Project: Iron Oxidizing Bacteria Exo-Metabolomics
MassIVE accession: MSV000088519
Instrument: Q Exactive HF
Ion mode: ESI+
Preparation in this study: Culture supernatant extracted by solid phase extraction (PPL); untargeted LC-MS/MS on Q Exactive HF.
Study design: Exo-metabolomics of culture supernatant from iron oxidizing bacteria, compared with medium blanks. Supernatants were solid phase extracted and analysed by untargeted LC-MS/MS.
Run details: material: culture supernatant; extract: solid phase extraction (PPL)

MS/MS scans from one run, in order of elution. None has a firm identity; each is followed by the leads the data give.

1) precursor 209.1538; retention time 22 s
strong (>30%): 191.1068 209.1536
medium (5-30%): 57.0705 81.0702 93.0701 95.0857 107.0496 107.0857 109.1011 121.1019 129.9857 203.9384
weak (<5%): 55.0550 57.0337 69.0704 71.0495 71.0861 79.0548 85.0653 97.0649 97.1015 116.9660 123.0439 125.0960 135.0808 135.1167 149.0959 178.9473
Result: Ion formula C13H21O2+; adduct and structure open.

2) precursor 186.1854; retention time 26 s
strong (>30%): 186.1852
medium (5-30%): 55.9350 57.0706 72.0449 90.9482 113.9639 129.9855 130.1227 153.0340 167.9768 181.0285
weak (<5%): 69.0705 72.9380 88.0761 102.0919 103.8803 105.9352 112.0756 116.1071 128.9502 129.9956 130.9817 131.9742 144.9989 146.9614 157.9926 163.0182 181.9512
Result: C11H24NO+; most likely C11H23NO as [M+H]+. No structure assigned.

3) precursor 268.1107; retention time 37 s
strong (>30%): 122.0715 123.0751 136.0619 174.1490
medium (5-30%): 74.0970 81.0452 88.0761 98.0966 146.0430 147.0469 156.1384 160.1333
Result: Fragments with one fitting formula: 156.1384 C9H18NO+, 122.0715 C6H8N3+, 98.0966 C6H12N+, 88.0761 C4H10NO+, 81.0452 C4H5N2+, 74.0970 C4H12N+.

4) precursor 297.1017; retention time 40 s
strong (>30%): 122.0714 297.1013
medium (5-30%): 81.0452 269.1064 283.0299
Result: Best ion formula, uncertain: C12H17N4O3S+.
Peak assignments: 297.1013 C12H17N4O3S+ (precursor) | 269.1064 C11H17N4O2S+ (CO lost) | 122.0714 C6H8N3+ | 81.0452 C4H5N2+

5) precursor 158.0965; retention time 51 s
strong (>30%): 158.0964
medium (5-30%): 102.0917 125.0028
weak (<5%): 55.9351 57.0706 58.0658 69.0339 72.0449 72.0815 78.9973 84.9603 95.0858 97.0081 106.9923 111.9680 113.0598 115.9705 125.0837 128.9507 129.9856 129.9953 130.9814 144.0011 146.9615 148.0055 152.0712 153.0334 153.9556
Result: Unassigned.

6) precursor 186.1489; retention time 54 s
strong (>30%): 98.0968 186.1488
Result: C10H20NO2+; most likely C10H19NO2 as [M+H]+. No structure assigned.
Peak assignments: 186.1488 C10H20NO2+ (precursor) | 98.0968 C6H12N+ (C4H8O2 lost)

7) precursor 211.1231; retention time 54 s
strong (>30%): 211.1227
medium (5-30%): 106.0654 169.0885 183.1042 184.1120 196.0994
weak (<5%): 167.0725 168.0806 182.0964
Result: C14H15N2+; most likely C14H14N2 as [M+H]+. No structure assigned.
Ranked candidates for C14H14N2 [M+H]+: CN(c1ccccc1)c1ccc(C=N)cc1 (in silico), p=0.10 | none of these, p=0.90
Peak assignments: 211.1227 C14H15N2+ (precursor) | 196.0994 C13H12N2+• | 184.1120 C13H14N+ (HCN lost) | 183.1042 C13H13N+• | 182.0964 C13H12N+ (CH3N lost) | 169.0885 C12H11N+• | 168.0806 C12H10N+ (C2H5N lost) | 106.0654 C7H8N+

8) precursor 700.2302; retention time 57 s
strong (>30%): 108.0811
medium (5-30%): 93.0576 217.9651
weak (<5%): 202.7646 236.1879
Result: Fragments with one fitting formula: 108.0811 C7H10N+.

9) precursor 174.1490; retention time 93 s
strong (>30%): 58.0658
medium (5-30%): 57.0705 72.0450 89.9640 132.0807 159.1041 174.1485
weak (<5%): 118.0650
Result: Fragments with one fitting formula: 72.0450 C3H6NO+, 57.0705 C4H9+.

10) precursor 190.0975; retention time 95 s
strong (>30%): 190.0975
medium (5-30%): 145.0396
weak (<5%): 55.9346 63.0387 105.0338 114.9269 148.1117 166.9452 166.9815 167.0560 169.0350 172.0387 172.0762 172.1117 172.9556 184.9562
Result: Best ion formula, uncertain: C10H12N3O+.

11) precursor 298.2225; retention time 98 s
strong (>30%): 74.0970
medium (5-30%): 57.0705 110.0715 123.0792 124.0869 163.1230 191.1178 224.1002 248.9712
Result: Fragments with one fitting formula: 163.1230 C10H15N2+, 124.0869 C6H10N3+, 110.0715 C5H8N3+, 74.0970 C4H12N+, 57.0705 C4H9+.

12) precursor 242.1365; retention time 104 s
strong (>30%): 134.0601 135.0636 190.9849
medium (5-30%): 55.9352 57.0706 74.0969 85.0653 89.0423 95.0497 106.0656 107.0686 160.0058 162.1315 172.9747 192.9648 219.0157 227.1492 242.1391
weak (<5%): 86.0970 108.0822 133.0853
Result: Best ion formula, uncertain: C10H21NNaO4+. This ion alone may not settle the call.

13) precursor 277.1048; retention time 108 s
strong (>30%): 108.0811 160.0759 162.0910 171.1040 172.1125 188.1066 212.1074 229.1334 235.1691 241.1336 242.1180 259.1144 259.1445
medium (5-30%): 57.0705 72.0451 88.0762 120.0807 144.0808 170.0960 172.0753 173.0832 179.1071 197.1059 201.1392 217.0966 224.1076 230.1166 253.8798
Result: Fragments with one fitting formula: 172.1125 C12H14N+, 144.0808 C10H10N+, 120.0807 C8H10N+, 108.0811 C7H10N+, 88.0762 C4H10NO+, 72.0451 C3H6NO+. Often a marker: 120.0807 (phenylalanine immonium); isomers are possible.

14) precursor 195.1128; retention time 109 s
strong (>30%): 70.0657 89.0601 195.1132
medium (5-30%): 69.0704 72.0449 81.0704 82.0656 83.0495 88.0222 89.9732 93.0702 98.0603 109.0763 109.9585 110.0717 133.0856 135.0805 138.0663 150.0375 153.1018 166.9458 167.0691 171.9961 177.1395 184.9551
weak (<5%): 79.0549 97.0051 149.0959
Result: C10H15N2O2+; most likely C10H14N2O2 as [M+H]+. No structure assigned.
Ranked candidates for C10H14N2O2 [M+H]+: O=C1C2CCCN2C(=O)C2CCCN12, p=0.15 | none of these, p=0.85
Peak assignments: 195.1132 C10H15N2O2+ (precursor) | 153.1018 C8H13N2O+ (C2H2O lost) | 135.0805 C9H11O+ (CH4N2O lost) | 109.0763 C6H9N2+ (C4H6O2 lost) | 98.0603 C5H8NO+ (C5H7NO lost) | 93.0702 C7H9+ | 83.0495 C5H7O+ | 82.0656 C5H8N+ | 81.0704 C6H9+ | 79.0549 C6H7+ | 72.0449 C3H6NO+ | 70.0657 C4H8N+ | 69.0704 C5H9+

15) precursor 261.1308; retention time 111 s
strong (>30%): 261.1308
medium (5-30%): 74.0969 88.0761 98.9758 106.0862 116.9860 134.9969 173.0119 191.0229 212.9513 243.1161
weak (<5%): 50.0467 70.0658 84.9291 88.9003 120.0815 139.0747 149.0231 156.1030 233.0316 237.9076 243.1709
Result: Fragments with one fitting formula: 106.0862 C4H12NO2+, 88.0761 C4H10NO+, 74.0969 C4H12N+.

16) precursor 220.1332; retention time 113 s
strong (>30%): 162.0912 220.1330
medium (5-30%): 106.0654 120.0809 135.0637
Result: C13H18NO2+; most likely C13H17NO2 as [M+H]+. No structure assigned.
Peak assignments: 220.1330 C13H18NO2+ (precursor) | 162.0912 C10H12NO+ (C3H6O lost) | 120.0809 C8H10N+ | 106.0654 C7H8N+

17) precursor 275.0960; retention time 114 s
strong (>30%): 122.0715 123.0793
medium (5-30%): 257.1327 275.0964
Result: Fragments with one fitting formula: 122.0715 C6H8N3+. Tentative formulas, best first: C13H15N4OS+, score 0.82. The first would be C13H14N4OS as [M+H]+.

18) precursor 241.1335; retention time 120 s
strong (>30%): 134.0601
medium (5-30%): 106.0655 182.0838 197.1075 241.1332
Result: [M+H]+ of C15H16N2O; best candidate, uncertain: 1,3-Dimethyl-1,3-diphenylurea, CN(C(=O)N(C)c1ccccc1)c1ccccc1. Class: Benzene and substituted derivatives.
Ranked candidates for C15H16N2O [M+H]+: 1,3-Dimethyl-1,3-diphenylurea, CN(C(=O)N(C)c1ccccc1)c1ccccc1, p=0.69 | none of these, p=0.31
Peak assignments: 241.1332 C15H17N2O+ (precursor) | 197.1075 C13H13N2+ (C2H4O lost) | 134.0601 C8H8NO+ | 106.0655 C7H8N+

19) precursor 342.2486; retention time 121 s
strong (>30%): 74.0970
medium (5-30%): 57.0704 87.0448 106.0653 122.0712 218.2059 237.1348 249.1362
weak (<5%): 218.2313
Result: Fragments with one fitting formula: 122.0712 C6H8N3+, 106.0653 C7H8N+, 74.0970 C4H12N+, 57.0704 C4H9+.
